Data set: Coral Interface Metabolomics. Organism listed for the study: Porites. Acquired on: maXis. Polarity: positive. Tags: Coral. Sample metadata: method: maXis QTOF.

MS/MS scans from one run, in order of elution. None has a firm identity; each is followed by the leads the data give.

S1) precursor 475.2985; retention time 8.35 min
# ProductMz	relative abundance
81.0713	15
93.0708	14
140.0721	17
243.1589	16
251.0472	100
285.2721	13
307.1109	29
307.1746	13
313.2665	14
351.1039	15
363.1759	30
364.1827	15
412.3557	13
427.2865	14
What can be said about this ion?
Best ion formula, uncertain: C28H44O4P+. This scan alone may not settle the call.

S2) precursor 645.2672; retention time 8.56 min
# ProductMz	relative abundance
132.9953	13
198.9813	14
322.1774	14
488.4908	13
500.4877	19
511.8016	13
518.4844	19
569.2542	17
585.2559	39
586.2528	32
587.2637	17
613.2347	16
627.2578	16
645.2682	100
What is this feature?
Best ion formula, uncertain: C35H42NaO10+. This scan alone may not settle the call. Much of the strong signal is not assigned to this ion.

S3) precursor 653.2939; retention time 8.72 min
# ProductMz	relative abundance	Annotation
327.1807	15
337.1012	22
338.1075	19	C27H14+•
467.3200	16
551.2683	23	C35H37NO5+•
552.2653	19
566.2892	72	C36H40NO5+ loss of CHN3O2
566.3727	16
567.2899	36
593.2734	18	C35H37N4O5+ loss of C2H4O2
621.2921	28
622.2950	22
635.2853	16	C37H39N4O6+ loss of H2O
653.2986	100	C37H41N4O7+ precursor
What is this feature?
C37H41N4O7+; most likely C37H40N4O7 as [M+H]+. No structure assigned. Class: Tetrapyrroles and derivatives. This scan alone may not settle the call.
Ranked candidates for C37H40N4O7 [M+H]+: C=Cc1c(C)c2cc3nc(c4c5nc(cc6[nH]c(cc1[nH]2)c(C)c6CC)C(C)=C5C(=O)OC4(OC)C(=O)OC)C(CCC(=O)OC)C3C (12%) | C=Cc1c(C)c2cc3nc(c(C(=O)C(=O)OC)c4nc(cc5[nH]c(cc1[nH]2)c(C)c5CC)C(C)=C4C(=O)OC)C(CCC(=O)OC)C3C (in silico) (4%) | none of these (84%)

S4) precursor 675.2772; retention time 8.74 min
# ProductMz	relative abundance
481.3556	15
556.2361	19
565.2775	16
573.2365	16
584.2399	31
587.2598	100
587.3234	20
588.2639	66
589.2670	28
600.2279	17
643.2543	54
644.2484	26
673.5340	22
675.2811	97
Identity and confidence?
Ion formula C37H40N4NaO7+; adduct and structure open. Another ion of the same compound would help confirm this.

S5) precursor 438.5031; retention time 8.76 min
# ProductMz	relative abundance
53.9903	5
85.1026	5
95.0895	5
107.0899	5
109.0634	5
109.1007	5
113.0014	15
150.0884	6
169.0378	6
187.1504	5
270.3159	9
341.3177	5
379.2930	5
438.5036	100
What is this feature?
Best ion formula, uncertain: C30H64N+. This scan alone may not settle the call.

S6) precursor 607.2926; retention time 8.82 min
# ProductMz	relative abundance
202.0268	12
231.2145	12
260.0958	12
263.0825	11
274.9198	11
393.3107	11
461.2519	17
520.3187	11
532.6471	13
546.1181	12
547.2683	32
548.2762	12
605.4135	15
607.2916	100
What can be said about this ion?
Best ion formula, uncertain: C36H39N4O5+. This scan alone may not settle the call.

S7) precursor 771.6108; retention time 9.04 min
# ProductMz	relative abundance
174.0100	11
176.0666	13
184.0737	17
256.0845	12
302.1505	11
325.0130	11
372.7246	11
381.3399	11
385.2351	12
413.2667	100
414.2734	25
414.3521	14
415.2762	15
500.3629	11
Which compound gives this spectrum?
Formula: undetermined. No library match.

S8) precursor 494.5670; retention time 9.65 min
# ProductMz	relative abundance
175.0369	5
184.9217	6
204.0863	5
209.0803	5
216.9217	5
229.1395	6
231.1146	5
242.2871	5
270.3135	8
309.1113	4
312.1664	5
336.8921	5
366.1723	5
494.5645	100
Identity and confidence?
Best ion formula, uncertain: C34H72N+. This scan alone may not settle the call.
